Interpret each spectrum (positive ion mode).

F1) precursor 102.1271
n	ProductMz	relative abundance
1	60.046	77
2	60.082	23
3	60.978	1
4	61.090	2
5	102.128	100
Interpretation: Best ion formula, uncertain: C6H16N+. This scan alone may not settle the call. RT 3.0 min.

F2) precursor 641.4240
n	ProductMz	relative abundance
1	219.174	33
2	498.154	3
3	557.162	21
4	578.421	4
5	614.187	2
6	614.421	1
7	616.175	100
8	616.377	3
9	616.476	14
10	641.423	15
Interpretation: Best ion formula, uncertain: C32H63N2NaO7P+. This ion alone may not settle the call. Much of the strong signal is not assigned to this ion. RT 3.4 min.

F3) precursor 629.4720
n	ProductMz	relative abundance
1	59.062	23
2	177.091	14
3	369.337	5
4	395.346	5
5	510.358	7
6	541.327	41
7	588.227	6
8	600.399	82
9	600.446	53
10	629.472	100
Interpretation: Ion formula C34H65N2O8+; adduct and structure open. This ion alone may not settle the call. RT 3.5 min.

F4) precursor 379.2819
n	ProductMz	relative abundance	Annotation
1	135.114	1
2	247.242	5	C18H31+
3	250.969	1
4	265.252	11	C18H33O+
5	283.261	2
6	339.289	18	C21H39O3+ (HNaO lost)
7	339.312	1
8	357.299	14
9	374.323	2
10	379.281	100	C21H40NaO4+ precursor
Interpretation: Best ion formula, uncertain: C21H40NaO4+. (p = 0.54). RT 2.9 min.

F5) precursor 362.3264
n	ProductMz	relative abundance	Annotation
1	57.072	4
2	71.088	4
3	95.086	3
4	123.115	2
5	253.252	23	C17H33O+
6	271.263	5	C17H35O2+ (C3H9NO2 lost)
7	327.289	100	C20H39O3+ (H2O + NH3 lost)
8	345.299	58	C20H41O4+ (NH3 lost)
9	351.308	31
10	362.327	7	C20H44NO4+ precursor
Interpretation: Likely the lipid MG 17:0 (C20H40O4, [M+NH4]+). (p = 0.82). RT 3.2 min.

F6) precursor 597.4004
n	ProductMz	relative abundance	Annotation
1	163.112	1
2	184.073	3
3	203.142	1
4	219.174	100	C15H23O+
5	521.343	1
6	524.308	1
7	534.393	1
8	552.400	13	C33H52N4O3+•
9	580.374	5	C34H50N3O5+ (NH3 lost)
10	597.399	44	C34H53N4O5+ precursor
Interpretation: Tentatively Cn1c(=O)n(Cc2cc(C(C)(C)C)c(O)c(C(C)(C)C)c2)c(=O)n(Cc2cc(C(C)(C)C)c(O)c(C(C)(C)C)c2)c1=O (C34H49N3O5, [M+NH4]+). This ion alone may not settle the call. (p = 0.68). RT 3.2 min.

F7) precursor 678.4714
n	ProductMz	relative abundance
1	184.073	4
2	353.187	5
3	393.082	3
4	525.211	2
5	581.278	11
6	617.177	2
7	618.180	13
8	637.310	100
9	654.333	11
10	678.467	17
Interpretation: Best ion formula, uncertain: C35H69NO9P+. This scan alone may not settle the call. Much of the strong signal is not assigned to this ion. RT 3.4 min.

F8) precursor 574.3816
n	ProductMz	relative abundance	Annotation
1	146.980	5
2	213.111	1
3	367.281	34	C20H40NaO4+
4	369.336	7	C23H45O3+
5	383.314	2	C23H43O4+
6	385.257	5
7	413.291	1
8	515.308	25	C25H49NaO7P+ (C3H9N lost)
9	539.392	2
10	574.383	100	C28H58NNaO7P+ precursor
Interpretation: Likely formula C28H58NO7P ([M+Na]+, ion C28H58NNaO7P+). Likely class: Glycerophospholipids. This scan alone may not settle the call. (p = 0.80). RT 3.2 min.
Structure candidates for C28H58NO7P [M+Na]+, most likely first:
CC(C)CCCCCCCCCCCCCC(C)CC(=O)OCC(O)COP(=O)([O-])OCC[N+](C)(C)C 14%
CCCCCCCCCCCCCCCCOC(C)(C)C(COP(=O)([O-])OCC[N+](C)(C)C)OC(C)=O 8%
none of these 78%

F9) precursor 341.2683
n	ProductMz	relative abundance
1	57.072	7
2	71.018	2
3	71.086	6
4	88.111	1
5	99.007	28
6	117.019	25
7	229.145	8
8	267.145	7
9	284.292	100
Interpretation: Likely formula C20H36O4 ([M+H]+, ion C20H37O4+). Much of the strong signal is not assigned to this ion. RT 3.5 min.

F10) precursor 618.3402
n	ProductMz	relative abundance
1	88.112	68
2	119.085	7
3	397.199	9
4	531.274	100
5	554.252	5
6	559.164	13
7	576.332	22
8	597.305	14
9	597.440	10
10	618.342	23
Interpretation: Fragments with one fitting formula: 119.085 C9H11+, 88.112 C5H14N+. RT 3.0 min.

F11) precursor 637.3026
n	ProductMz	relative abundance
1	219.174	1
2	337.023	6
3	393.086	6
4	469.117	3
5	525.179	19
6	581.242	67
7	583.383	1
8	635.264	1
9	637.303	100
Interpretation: Precursor loses C4H8 to 581.242. Formula candidates: C33H49O10S+ 0.35; C27H50NaO15+ 0.22. RT 2.6 min.

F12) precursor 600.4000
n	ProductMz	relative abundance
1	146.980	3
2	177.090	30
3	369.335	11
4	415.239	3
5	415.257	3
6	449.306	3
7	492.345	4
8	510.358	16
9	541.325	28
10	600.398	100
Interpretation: Ion formula C30H60NNaO7P+; adduct and structure open. RT 3.5 min.

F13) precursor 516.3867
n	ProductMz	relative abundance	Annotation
1	57.072	2
2	109.101	1
3	127.111	3
4	155.106	2
5	173.117	2
6	327.253	40	C19H35O4+
7	355.248	100	C20H35O5+
8	367.282	9	C22H39O4+
9	383.280	2
10	516.389	64	C28H54NO7+ precursor
Interpretation: Best ion formula, uncertain: C28H54NO7+. RT 3.3 min.

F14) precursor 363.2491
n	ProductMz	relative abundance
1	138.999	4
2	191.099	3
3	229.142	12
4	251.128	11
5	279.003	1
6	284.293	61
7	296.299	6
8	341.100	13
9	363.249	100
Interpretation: Ion formula C20H36NaO4+; adduct and structure open. This ion alone may not settle the call. RT 3.5 min.

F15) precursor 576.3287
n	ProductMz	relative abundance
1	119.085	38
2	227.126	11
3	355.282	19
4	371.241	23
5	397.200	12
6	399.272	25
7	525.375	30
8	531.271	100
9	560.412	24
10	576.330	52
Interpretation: Precursor loses C2H7N to 531.271. Fragments with one fitting formula: 119.085 C9H11+. Formula candidates: C28H51NO9P+ 0.43. RT 2.7 min.

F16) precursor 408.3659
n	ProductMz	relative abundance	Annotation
1	89.060	14
2	107.071	1
3	133.085	20
4	149.020	1
5	151.096	5	C6H15O4+
6	177.110	5
7	195.122	100	C8H19O5+
8	391.340	44	C22H47O5+ (NH3 lost)
9	408.366	21	C22H50NO5+ precursor
Interpretation: [M+NH4]+ of C22H46O5; a weak lead is 2-[2-[2-(2-tetradecoxyethoxy)ethoxy]ethoxy]ethanol, CCCCCCCCCCCCCCOCCOCCOCCOCCO or something close to it. Likely class: Organooxygen compounds. (p = 0.51). RT 2.6 min.
Structure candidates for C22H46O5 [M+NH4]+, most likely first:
2-[2-[2-(2-tetradecoxyethoxy)ethoxy]ethoxy]ethanol, CCCCCCCCCCCCCCOCCOCCOCCOCCO 51%
none of these 49%

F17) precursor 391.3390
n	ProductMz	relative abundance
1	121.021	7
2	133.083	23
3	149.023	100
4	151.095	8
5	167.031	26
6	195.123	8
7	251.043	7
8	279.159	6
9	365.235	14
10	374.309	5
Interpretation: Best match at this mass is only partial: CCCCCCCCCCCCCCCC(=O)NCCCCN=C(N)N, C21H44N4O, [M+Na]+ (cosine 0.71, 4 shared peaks). RT 2.7 min.

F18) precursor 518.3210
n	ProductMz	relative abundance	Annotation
1	327.218	23
2	341.234	64
3	345.229	41
4	359.245	41
5	383.247	18
6	383.279	10
7	439.316	100	C22H48O6P+ (C2H2NNaO lost)
8	443.268	36
9	459.245	27	C21H41NaO7P+ (C3H9N lost)
10	518.319	70	C24H50NNaO7P+ precursor
Interpretation: Tentatively the lipid LPC 16:0 (C24H50NO7P, [M+Na]+). This scan alone may not settle the call. (p = 0.69). RT 3.2 min.

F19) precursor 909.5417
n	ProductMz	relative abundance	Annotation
1	379.281	6	C21H40NaO4+
2	531.270	7
3	553.254	100
4	580.543	6
5	618.179	16
6	618.378	12	C35H54O9+•
7	635.401	2
8	695.355	21	C34H57NaO11P+
9	695.457	2
10	909.542	15	C47H83NaO13P+ precursor
Interpretation: Tentatively the lipid PI 38:4 (C47H83O13P, [M+Na]+). (p = 0.53). RT 3.1 min.

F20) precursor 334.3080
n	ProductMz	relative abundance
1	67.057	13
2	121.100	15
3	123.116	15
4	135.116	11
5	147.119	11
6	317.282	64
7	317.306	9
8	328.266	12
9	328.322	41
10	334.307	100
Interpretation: Precursor loses NH3 to 317.282. Fragments with one fitting formula: 123.116 C9H15+, 121.100 C9H13+. RT 3.4 min.

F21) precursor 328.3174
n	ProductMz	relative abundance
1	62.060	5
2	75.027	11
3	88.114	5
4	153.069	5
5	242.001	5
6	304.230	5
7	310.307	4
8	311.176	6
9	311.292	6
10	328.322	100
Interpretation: Precursor loses H2O to 310.307. Fragments with one fitting formula: 62.060 C2H8NO+. RT 3.4 min.

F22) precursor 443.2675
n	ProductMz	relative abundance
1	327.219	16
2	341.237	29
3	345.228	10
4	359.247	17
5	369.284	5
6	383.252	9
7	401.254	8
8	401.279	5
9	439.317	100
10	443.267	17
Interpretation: Best ion formula, uncertain: C25H41NaO3P+. May be an in-source fragment. Much of the strong signal is not assigned to this ion. RT 3.2 min.

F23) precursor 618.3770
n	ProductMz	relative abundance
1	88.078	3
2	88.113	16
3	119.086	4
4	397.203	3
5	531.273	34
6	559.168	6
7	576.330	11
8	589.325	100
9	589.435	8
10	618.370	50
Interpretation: Precursor loses C3H6 to 576.330. Fragments with one fitting formula: 88.113 C5H14N+. RT 2.9 min.

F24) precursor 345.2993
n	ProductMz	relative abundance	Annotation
1	57.073	7
2	71.087	5
3	95.086	3
4	199.023	3
5	253.251	24	C17H33O+ (C3H8O3 lost)
6	262.980	3
7	271.261	5	C17H35O2+ (C3H6O2 lost)
8	327.288	100	C20H39O3+ (H2O lost)
9	328.080	23
10	345.298	24	C20H41O4+ precursor
Interpretation: Tentatively the lipid MG 17:0 (C20H40O4, [M+H]+). (p = 0.62). RT 3.3 min.

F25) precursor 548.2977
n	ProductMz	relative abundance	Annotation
1	119.085	38	C9H11+
2	133.064	9	C9H9O+
3	184.072	7
4	263.127	11	C15H19O4+
5	307.117	4
6	397.200	10	C24H29O5+
7	411.178	5	C24H27O6+
8	531.272	100	C33H39O6+ (NH3 lost)
9	538.385	32
10	548.299	3	C33H42NO6+ precursor
Interpretation: Likely formula C33H38O6 ([M+NH4]+, ion C33H42NO6+). (p = 0.89). RT 2.7 min.

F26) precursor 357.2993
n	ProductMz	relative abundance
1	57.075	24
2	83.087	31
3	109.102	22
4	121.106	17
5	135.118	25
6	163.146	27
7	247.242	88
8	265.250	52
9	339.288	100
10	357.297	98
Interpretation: Precursor loses H2O to 339.288. RT 2.9 min.

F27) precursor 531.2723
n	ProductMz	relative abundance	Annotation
1	119.085	74	C9H11+
2	133.064	13	C9H9O+
3	263.126	9	C15H19O4+
4	307.118	4	C16H19O6+
5	367.318	4
6	391.342	5
7	397.198	9	C24H29O5+
8	411.178	7	C24H27O6+
9	508.340	8
10	531.272	100	C33H39O6+ precursor
Interpretation: Best ion formula, uncertain: C33H39O6+. This ion alone may not settle the call. (p = 0.72). RT 2.7 min.

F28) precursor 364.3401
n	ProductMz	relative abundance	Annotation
1	89.060	15
2	133.085	7
3	151.096	100	C6H15O4+
4	347.315	28	C20H43O4+ (NH3 lost)
5	364.341	19	C20H46NO4+ precursor
Interpretation: [M+NH4]+ of C20H42O4; probably 2-[2-(2-tetradecoxyethoxy)ethoxy]ethanol, CCCCCCCCCCCCCCOCCOCCOCCO or a near isomer. Likely class: Organooxygen compounds. (p = 0.72). RT 2.8 min.
Structure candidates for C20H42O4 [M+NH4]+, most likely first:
2-[2-(2-tetradecoxyethoxy)ethoxy]ethanol, CCCCCCCCCCCCCCOCCOCCOCCO 72%
none of these 28%

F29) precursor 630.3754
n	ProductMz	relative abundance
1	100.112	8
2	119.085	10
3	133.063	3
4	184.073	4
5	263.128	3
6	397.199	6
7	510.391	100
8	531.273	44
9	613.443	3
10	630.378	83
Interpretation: Fragments with one fitting formula: 119.085 C9H11+, 100.112 C6H14N+. Formula candidates: C32H57NO9P+ 0.49. RT 2.9 min.

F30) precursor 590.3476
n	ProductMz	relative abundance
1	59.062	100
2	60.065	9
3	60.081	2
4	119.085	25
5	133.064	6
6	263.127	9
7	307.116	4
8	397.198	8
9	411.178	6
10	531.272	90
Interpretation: Precursor loses C3H9N to 531.272. Fragments with one fitting formula: 119.085 C9H11+. RT 2.8 min.

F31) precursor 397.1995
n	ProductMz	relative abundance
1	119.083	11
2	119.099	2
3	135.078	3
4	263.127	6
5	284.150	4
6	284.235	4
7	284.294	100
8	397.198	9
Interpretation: Best ion formula, uncertain: C24H29O5+. This scan alone may not settle the call. Much of the strong signal is not assigned to this ion. RT 3.1 min.

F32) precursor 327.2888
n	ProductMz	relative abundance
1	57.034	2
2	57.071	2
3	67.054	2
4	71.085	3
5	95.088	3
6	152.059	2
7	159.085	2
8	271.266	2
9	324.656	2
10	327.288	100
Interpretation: Ion formula C20H39O3+; adduct and structure open. RT 3.2 min.

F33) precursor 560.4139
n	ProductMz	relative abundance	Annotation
1	189.111	8	C9H17O4+
2	227.126	39	C12H19O4+
3	355.282	55	C21H39O4+
4	371.240	78	C20H35O6+
5	399.272	77	C22H39O6+
6	501.291	8
7	525.376	74	C30H53O7+ (H2O + NH3 lost)
8	531.271	61
9	543.387	12	C30H55O8+ (NH3 lost)
10	560.413	100	C30H58NO8+ precursor
Interpretation: Best ion formula, uncertain: C30H58NO8+. RT 2.7 min.

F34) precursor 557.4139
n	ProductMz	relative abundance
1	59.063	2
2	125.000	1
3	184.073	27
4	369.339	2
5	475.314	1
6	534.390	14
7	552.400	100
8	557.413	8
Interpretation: Best ion formula, uncertain: C30H57N2O7+. This ion alone may not settle the call. Much of the strong signal is not assigned to this ion. RT 3.4 min.

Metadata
Sample origin: Mus musculus
Study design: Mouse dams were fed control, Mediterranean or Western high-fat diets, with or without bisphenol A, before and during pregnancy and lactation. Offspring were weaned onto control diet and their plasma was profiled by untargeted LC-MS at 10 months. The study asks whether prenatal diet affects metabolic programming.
Sample: treatment: maternal Western diet plus BPA; time: 10 months; material: plasma
Dataset: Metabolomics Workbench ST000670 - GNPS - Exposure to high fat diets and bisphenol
